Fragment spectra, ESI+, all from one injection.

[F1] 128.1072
70.066=4 C4H8N+;
81.034=9;
82.037=34;
82.066=34 C5H8N+;
85.051=5;
86.055=9;
86.061=57 C4H8NO+;
86.097=41 C5H12N+;
100.076=10 C5H10NO+;
110.032=95;
110.060=11;
128.107=100 C7H14NO+ (precursor)
-> C7H14NO+; most likely C7H13NO as [M+H]+. No structure assigned. Estimated probability 0.77. tR 459 s.

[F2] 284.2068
84.045=5;
89.060=54 C4H9O2+;
105.071=4 C8H9+;
130.066=11;
132.171=4;
133.086=49 C6H13O3+;
177.113=7;
210.022=5;
239.149=100 C10H23O6+;
239.172=6;
243.866=5
-> Tentatively 3,6,9,12,15-Pentaoxaheptadecan-1-ol, CCOCCOCCOCCOCCOCCO (C12H26O6, [M+NH4]+). Estimated probability 0.52. tR 460 s.
Structure candidates for C12H26O6 [M+NH4]+, most likely first: 3,6,9,12,15-Pentaoxaheptadecan-1-ol, CCOCCOCCOCCOCCOCCO: 52%; something else: 48%

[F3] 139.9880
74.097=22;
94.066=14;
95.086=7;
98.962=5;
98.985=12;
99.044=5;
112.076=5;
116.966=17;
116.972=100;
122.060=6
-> Reads as inorganic or metal-containing ion. Estimated probability 0.80. tR 461 s.

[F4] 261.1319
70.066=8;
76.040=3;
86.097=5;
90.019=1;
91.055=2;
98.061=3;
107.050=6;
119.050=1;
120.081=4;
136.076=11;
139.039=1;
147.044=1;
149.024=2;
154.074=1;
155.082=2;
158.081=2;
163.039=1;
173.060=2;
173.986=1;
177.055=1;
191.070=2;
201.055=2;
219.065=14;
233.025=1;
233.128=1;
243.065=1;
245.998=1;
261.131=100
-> By mass alone: 155.082 C7H11N2O2+, 136.076 C8H10NO+, 120.081 C8H10N+, 107.050 C7H7O+, 98.061 C5H8NO+, 86.097 C5H12N+, 76.040 C2H6NO2+. Commonly read as 136.076 (tyrosine immonium), 120.081 (phenylalanine immonium), 86.097 (leucine or isoleucine immonium), though other structures fit. tR 461 s.

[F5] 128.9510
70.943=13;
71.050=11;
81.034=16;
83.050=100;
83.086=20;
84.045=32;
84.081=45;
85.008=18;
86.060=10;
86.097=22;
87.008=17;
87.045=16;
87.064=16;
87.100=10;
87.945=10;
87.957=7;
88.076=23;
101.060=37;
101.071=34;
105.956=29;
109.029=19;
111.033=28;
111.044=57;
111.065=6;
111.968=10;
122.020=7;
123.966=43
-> Unknown. tR 462 s.

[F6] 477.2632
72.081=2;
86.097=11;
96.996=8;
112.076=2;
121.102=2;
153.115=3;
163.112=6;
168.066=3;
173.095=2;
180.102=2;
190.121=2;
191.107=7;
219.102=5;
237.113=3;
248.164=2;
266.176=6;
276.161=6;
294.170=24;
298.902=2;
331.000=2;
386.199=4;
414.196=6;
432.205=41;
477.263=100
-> By mass alone: 168.066 C8H10NO3+, 163.112 C11H15O+, 112.076 C6H10NO+, 86.097 C5H12N+. Commonly read as 86.097 (leucine or isoleucine immonium), though other structures fit. tR 463 s.

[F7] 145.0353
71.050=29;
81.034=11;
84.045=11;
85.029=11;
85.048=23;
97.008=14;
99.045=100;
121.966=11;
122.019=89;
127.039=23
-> Not annotated. tR 463 s.

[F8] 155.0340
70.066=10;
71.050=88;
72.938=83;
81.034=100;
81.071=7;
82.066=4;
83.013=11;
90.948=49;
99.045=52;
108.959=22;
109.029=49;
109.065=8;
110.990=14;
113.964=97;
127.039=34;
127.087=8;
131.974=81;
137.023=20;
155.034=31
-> Precursor loses H2O to 137.023, CO to 127.039, CH2O2 to 109.029, C2H2O3 to 81.034. By mass alone: 137.023 C7H5O3+, 127.039 C6H7O3+, 109.029 C6H5O2+, 99.045 C5H7O2+, 83.013 C4H3O2+, 81.034 C5H5O+, 71.050 C4H7O+. tR 464 s.

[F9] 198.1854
70.066=12 C4H8N+;
71.069=9;
72.045=9 C3H6NO+;
72.081=13 C4H10N+;
73.085=8;
74.938=13;
83.086=73 C6H11+;
84.082=5 C5H10N+;
86.061=12 C4H8NO+;
86.097=5 C5H12N+;
91.055=7 C7H7+;
92.949=6;
97.102=20 C7H13+;
98.061=7 C5H8NO+;
115.964=43;
126.956=9;
133.975=28;
138.055=6;
144.966=10;
152.107=5;
156.175=100 C10H22N+;
156.995=10;
157.098=6;
170.045=9;
170.137=10;
174.985=17;
180.102=5;
198.185=52 C12H24NO+ (precursor)
-> C12H24NO+; most likely C12H23NO as [M+H]+. No structure assigned. Estimated probability 0.83. tR 466 s.

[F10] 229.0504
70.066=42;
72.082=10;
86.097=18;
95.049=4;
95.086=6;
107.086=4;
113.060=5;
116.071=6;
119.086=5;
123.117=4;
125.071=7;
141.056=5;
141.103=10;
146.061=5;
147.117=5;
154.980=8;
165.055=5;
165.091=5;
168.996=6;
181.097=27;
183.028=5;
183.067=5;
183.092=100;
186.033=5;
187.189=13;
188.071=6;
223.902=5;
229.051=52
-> By mass alone: 125.071 C6H9N2O+, 72.082 C4H10N+. tR 466 s.

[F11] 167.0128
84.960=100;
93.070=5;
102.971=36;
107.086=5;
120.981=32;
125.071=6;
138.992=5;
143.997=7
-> Reads as inorganic or metal-containing ion. Estimated probability 0.80. tR 468 s.

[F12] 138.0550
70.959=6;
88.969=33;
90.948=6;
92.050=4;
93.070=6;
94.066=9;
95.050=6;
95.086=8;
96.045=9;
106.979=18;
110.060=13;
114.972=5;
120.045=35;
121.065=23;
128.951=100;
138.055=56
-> Ion formula C7H8NO2+; adduct and structure open. Some main peaks are unassigned, so the spectrum may be mixed. tR 469 s.

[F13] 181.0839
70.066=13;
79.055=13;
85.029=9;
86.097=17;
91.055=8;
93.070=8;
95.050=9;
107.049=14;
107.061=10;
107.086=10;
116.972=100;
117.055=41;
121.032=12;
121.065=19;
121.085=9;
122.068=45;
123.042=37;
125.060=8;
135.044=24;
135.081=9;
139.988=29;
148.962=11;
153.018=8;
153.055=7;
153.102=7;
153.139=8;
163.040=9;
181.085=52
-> By mass alone: 125.060 C7H9O2+, 117.055 C5H9O3+, 107.061 C6H7N2+, 107.049 C7H7O+, 85.029 C4H5O2+, 70.066 C4H8N+. tR 470 s.

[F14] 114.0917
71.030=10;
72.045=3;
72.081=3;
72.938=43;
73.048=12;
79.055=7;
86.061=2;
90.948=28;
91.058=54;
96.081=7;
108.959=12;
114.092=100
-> Ion formula C6H12NO+; adduct and structure open. A better scan would help confirm this. Some main peaks are unassigned, so the spectrum may be mixed. tR 471 s.

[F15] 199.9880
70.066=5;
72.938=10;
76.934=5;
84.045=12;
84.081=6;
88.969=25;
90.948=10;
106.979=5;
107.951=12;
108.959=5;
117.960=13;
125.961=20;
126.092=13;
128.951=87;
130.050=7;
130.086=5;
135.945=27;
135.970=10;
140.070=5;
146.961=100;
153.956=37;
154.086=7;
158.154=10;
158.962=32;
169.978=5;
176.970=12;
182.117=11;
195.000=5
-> Reads as inorganic or metal-containing ion. Estimated probability 0.80. tR 473 s.

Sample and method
Mass spectrometer: Q Exactive
Run type: blank
Study: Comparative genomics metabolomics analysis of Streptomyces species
